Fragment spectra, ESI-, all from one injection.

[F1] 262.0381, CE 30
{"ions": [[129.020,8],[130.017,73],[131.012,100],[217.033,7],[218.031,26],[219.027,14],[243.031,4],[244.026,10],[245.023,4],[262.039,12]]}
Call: Likely metal adduct ion. Retention time: 18.9 min.

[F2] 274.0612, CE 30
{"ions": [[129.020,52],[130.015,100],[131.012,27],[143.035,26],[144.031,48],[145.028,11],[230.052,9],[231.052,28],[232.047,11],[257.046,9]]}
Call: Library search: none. No confident formula. Retention time: 18.9 min.

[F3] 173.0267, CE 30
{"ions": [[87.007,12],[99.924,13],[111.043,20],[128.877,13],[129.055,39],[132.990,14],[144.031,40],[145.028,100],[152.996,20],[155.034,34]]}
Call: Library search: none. No confident formula. Retention time: 18.9 min.

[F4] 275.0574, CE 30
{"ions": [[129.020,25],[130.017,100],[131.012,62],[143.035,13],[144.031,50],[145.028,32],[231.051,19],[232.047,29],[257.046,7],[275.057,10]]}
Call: Likely nickel adduct ion: NiC12H15N3O-. Retention time: 18.9 min.

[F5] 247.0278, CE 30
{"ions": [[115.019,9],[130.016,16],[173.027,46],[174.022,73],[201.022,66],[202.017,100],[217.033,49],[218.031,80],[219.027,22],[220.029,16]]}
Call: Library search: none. No confident formula. Losses from the precursor: CH2O2 to 201.022, C2H2O3 to 173.027. Retention time: 18.9 min.

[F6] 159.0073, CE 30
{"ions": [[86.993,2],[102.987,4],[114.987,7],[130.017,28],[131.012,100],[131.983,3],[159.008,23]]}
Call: Likely formula C9H4O3 ([M-H]-, ion C9H3O3-). Retention time: 18.9 min.

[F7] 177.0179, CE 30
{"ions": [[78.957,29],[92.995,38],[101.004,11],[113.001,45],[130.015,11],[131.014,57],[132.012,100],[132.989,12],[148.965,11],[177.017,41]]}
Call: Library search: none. No confident formula. Losses from the precursor: CH2O2 + H2O to 113.001. Retention time: 19.0 min.

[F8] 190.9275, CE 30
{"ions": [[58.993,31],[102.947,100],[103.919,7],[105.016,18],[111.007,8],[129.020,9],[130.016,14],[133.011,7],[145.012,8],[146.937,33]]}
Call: Likely inorganic or metal-containing ion. Retention time: 19.0 min.

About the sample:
Species: Homo sapiens
Acquired on: Agilent 6545 QTOF
Run details: material: breast cancer cells; genotype: KDM2B knockdown (shKDM2B); strain: MDA-MB-231; extract: 80% methanol; chromatography: Reversed phase; Agilent InfityLab Poroshell 120 SB-C18 (100 x 2.1mm, 2.7um)
Project: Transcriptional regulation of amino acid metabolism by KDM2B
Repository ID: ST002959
